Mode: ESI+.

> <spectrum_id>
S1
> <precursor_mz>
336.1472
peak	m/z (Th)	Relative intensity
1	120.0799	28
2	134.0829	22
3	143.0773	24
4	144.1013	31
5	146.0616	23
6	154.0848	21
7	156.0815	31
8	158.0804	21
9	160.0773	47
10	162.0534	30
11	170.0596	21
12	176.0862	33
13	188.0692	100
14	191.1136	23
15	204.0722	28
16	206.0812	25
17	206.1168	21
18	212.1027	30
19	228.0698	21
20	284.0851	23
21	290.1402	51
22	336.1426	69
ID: Mass differences fit CH2O2 to 290.1402. By mass alone: 158.0804 C7H12NO3+, 144.1013 C7H14NO2+. tR 1.0 min.

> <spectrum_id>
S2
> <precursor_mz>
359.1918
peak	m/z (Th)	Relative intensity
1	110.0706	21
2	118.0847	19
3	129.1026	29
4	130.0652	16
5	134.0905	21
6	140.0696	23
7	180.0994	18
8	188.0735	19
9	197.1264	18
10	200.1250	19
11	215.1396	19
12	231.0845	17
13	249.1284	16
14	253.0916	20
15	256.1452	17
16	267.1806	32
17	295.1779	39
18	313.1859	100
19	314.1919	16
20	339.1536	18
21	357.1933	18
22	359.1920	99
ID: Mass differences fit CH2O2 to 313.1859. By mass alone: 130.0652 C9H8N+, 110.0706 C5H8N3+. Possible markers: 130.0652 (indole methylene), 110.0706 (histidine immonium). tR 1.1 min.

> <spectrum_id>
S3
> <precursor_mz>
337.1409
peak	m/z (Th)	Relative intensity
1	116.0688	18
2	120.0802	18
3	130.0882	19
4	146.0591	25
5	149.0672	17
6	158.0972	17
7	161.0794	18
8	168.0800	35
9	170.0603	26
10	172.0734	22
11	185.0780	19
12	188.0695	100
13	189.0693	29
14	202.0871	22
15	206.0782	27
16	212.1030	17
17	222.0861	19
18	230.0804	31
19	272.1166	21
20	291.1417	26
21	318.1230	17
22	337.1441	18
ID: By mass alone: 120.0802 C8H10N+. Possible markers: 120.0802 (phenylalanine immonium). tR 1.1 min.

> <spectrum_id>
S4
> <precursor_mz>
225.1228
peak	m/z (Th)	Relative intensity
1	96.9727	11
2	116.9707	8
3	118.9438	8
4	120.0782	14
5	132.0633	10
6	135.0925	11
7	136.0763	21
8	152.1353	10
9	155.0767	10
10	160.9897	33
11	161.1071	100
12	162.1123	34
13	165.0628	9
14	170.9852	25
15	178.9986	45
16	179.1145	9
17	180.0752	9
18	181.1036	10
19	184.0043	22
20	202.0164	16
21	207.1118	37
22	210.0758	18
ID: Tentative composition C11H17N2O3+. tR 1.1 min.

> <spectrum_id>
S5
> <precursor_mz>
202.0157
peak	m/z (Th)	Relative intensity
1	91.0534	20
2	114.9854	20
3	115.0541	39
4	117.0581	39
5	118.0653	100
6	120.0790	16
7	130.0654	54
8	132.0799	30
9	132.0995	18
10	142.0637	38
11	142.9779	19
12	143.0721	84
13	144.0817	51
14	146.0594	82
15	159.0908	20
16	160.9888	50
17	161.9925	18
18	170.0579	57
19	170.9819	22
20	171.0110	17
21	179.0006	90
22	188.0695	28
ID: No confident match or formula. tR 1.1 min.

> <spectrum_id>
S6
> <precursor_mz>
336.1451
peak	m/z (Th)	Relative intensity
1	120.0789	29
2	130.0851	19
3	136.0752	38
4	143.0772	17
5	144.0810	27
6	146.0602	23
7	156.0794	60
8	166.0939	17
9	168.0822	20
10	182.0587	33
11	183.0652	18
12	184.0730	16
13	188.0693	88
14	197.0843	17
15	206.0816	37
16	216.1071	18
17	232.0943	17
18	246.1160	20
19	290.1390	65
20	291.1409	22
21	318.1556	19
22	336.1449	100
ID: Mass differences fit CH2O2 to 290.1390. By mass alone: 144.0810 C10H10N+, 136.0752 C8H10NO+. Possible markers: 136.0752 (tyrosine immonium). tR 1.2 min.

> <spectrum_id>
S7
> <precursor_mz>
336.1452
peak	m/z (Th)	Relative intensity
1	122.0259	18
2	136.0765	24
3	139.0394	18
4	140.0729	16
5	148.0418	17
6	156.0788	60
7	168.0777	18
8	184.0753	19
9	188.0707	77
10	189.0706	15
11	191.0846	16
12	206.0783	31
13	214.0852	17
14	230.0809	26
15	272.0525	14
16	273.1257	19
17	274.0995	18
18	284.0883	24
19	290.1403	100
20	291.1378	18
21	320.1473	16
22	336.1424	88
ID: Mass differences fit CH2O2 to 290.1403. tR 1.2 min.

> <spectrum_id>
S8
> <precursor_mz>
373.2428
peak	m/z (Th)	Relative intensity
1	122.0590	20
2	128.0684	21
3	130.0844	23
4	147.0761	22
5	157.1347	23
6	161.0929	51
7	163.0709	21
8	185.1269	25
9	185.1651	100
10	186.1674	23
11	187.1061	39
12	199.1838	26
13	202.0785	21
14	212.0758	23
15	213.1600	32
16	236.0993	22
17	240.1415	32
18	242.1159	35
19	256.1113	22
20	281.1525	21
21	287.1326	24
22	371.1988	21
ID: By mass alone: 147.0761 C5H11N2O3+. tR 1.2 min.

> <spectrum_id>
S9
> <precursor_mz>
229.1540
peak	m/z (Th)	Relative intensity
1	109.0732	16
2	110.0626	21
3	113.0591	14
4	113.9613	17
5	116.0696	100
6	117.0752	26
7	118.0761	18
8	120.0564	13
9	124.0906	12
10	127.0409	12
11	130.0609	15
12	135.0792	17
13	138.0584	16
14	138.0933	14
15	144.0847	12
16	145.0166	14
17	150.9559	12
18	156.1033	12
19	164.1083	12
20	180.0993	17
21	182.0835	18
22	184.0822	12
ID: Tentative composition C11H21N2O3+. This scan alone may not settle the call. Much of the strong signal is not assigned to this ion. tR 1.3 min.

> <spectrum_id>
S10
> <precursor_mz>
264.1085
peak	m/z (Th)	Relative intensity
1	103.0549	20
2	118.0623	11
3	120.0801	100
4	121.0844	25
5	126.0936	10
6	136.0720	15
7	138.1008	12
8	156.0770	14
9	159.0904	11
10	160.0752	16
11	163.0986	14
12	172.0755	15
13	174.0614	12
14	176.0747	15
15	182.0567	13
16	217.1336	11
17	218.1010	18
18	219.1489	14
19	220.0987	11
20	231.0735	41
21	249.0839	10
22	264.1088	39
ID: By mass alone: 120.0801 C8H10N+. Possible markers: 120.0801 (phenylalanine immonium). tR 1.4 min.

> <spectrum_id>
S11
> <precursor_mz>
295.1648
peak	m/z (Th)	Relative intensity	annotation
1	108.0410	14
2	110.0695	18
3	118.0654	19	C8H8N+
4	119.0493	28	C8H7O+
5	120.0794	53
6	126.0532	14
7	129.1026	19	C6H13N2O+
8	136.0756	100	C8H10NO+
9	137.0771	16
10	148.0726	12
11	148.1116	12	C10H14N+
12	164.0716	16
13	166.0863	14	C9H12NO2+
14	170.0956	13	C12H12N+
15	177.1021	16	C10H13N2O+
16	178.0849	19	C10H12NO2+
17	203.1186	15
18	218.1143	14
19	219.1120	14	C12H15N2O2+
20	237.1613	13
21	243.1149	13
22	251.1376	13	C13H19N2O3+
ID: Tentative composition C15H23N2O4+. Estimated probability 0.56. tR 1.4 min.

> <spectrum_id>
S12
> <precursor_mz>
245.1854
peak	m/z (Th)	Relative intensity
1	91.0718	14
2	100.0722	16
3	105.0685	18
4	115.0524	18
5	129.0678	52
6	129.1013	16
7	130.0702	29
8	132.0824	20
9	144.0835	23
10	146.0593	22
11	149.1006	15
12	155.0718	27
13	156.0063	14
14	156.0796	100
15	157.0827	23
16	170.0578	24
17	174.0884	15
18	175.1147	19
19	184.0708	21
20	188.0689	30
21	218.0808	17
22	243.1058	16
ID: Not annotated. tR 1.5 min.

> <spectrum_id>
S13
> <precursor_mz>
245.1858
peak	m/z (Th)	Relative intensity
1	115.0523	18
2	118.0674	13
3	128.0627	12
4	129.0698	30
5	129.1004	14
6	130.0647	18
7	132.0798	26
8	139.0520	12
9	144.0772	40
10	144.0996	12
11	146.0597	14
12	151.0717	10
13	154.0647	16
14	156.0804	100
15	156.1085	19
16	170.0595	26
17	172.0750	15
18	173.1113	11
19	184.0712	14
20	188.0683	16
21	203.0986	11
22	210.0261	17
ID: Not annotated. tR 1.5 min.

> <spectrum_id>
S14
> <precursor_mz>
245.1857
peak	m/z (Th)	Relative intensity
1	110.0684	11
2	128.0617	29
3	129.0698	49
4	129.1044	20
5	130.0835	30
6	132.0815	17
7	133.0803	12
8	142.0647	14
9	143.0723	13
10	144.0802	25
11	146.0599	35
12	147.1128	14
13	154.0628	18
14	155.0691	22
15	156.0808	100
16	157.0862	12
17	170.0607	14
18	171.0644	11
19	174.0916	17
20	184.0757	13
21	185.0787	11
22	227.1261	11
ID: By mass alone: 147.1128 C6H15N2O2+. tR 1.6 min.

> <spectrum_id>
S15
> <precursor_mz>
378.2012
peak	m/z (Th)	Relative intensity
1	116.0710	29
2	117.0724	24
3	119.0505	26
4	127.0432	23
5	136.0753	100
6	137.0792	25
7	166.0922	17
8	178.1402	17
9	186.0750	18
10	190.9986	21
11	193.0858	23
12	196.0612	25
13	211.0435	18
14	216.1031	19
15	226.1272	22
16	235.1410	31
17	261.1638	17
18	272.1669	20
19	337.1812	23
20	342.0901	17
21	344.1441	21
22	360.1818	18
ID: Tentative composition C19H28N3O5+. This scan alone may not settle the call. tR 1.7 min.

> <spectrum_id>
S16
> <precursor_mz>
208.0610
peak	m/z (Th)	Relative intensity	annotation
1	94.0626	6
2	96.0429	9
3	108.0661	8
4	116.0483	33	C8H6N+
5	129.0645	8
6	134.0605	12	C8H8NO+
7	144.0462	19
8	144.0804	9
9	145.0469	8
10	145.1298	6
11	147.0888	9
12	148.0361	8
13	160.0829	8
14	162.0546	100	C9H8NO2+
15	162.0899	7
16	163.0374	8
17	163.0574	17
18	163.1182	8
19	164.0674	7
20	168.0649	9
21	172.0862	7
22	180.0537	7
ID: Ion C10H10NO4+, likely [M+H]+ of C10H9NO4; structure open. This scan alone may not settle the call. Estimated probability 0.90. tR 1.7 min.
Chance of each structure for C10H9NO4 [M+H]+: 2-(7-hydroxy-2-oxo-1,3-dihydroindol-3-yl)acetic acid, O=C(O)CC1C(=O)Nc2c(O)cccc21 (0.12) | 2-(6-hydroxy-2-oxo-1,3-dihydroindol-3-yl)acetic acid, O=C(O)CC1C(=O)Nc2cc(O)ccc21 (0.04) | 2-(5-hydroxy-2-oxo-1,3-dihydroindol-3-yl)acetic acid, O=C(O)CC1C(=O)Nc2ccc(O)cc21 (in silico) (0.03) | none of these (0.81)

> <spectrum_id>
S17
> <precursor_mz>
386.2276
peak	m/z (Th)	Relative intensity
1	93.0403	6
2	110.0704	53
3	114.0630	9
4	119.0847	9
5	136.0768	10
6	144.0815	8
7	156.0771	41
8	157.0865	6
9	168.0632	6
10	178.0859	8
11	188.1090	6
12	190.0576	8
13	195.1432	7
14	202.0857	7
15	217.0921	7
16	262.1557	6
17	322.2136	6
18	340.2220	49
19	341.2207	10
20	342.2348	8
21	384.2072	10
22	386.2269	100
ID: Mass differences fit CH2O2 to 340.2220. By mass alone: 119.0847 C9H11+. tR 1.8 min.

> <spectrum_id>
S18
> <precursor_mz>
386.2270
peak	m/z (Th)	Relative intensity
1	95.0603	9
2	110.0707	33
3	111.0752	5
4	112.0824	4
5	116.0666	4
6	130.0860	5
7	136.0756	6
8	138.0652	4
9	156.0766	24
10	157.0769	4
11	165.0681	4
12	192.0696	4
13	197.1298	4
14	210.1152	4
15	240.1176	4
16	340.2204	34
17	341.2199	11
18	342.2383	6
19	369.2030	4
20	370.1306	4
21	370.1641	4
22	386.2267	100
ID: Mass differences fit CH2O2 to 340.2204. By mass alone: 156.0766 C6H10N3O2+, 136.0756 C8H10NO+, 130.0860 C6H12NO2+, 110.0707 C5H8N3+, 95.0603 C5H7N2+. Possible markers: 136.0756 (tyrosine immonium), 110.0707 (histidine immonium). tR 1.9 min.

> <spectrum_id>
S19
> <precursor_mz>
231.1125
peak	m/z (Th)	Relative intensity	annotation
1	103.0565	5
2	117.0583	5
3	117.0707	5
4	118.0646	5	C8H8N+
5	129.0719	6
6	130.0649	18	C9H8N+ indolylmethyl (quinolinium)
7	131.0720	6
8	142.0715	6
9	143.0721	47	C10H9N+•
10	144.0795	26	C10H10N+
11	145.0829	6
12	146.0603	9	C9H8NO+
13	154.0641	16	C11H8N+
14	156.0804	21	C11H10N+
15	157.0870	10
16	158.0958	100	C11H12N+
17	159.0977	14
18	167.0706	10
19	168.0801	32	C12H10N+
20	169.0850	11
21	188.0715	9
22	212.0359	5
ID: Likely Tetrahydroharman-3-carboxylic acid, CC1NC(C(=O)O)Cc2c1[nH]c1ccccc21 (C13H14N2O2, [M+H]+). Class: Harmala alkaloids. Estimated probability 0.72. tR 2.0 min.
Chance of each structure for C13H14N2O2 [M+H]+: Tetrahydroharman-3-carboxylic acid, CC1NC(C(=O)O)Cc2c1[nH]c1ccccc21 (0.72) | CC1c2c([nH]c3ccccc23)CNC1C(=O)O (0.04) | none of these (0.24)

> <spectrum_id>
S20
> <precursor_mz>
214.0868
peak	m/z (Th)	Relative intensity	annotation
1	96.0783	10
2	109.0637	10	C7H9O+
3	117.0598	10
4	120.0476	14
5	121.0638	11	C8H9O+
6	122.0572	10
7	122.0859	12
8	124.9911	11
9	125.0645	10
10	130.0641	17	C9H8N+
11	132.0428	10
12	137.0256	10
13	143.0714	16
14	144.0803	100	C10H10N+
15	160.0314	13
16	163.0886	11
17	165.0695	11
18	167.0696	10
19	168.0812	43	C12H10N+
20	169.0490	10
21	175.1033	11
22	205.0209	10
ID: Tentative composition C13H12NO2+. Estimated probability 0.67. tR 2.0 min.

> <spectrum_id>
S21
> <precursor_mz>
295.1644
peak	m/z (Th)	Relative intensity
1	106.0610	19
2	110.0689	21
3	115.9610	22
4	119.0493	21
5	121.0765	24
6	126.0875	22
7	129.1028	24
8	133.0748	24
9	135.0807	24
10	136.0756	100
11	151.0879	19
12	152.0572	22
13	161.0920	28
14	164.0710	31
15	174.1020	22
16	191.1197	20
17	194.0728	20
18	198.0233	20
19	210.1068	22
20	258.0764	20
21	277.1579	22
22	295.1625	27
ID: The ion is C15H23N2O4+. This scan alone may not settle the call. tR 2.0 min.

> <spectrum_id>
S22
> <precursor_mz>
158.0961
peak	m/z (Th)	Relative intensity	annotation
1	114.0736	5
2	115.0529	13
3	116.0603	12
4	117.0582	26
5	130.0641	16	C9H8N+
6	132.0771	5
7	139.0080	5
8	139.9400	4
9	140.0552	5
10	142.0648	15	C10H8N+
11	143.0730	100	C10H9N+•
12	144.0759	9
13	156.0778	10
14	158.0933	18
ID: Ion C11H12N+, likely [M+H]+ of C11H11N; structure open. This scan alone may not settle the call. Estimated probability 0.93. tR 2.1 min.

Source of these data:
The study covers: Homo sapiens, Rattus norvegicus
MS platform: maXis
Preparation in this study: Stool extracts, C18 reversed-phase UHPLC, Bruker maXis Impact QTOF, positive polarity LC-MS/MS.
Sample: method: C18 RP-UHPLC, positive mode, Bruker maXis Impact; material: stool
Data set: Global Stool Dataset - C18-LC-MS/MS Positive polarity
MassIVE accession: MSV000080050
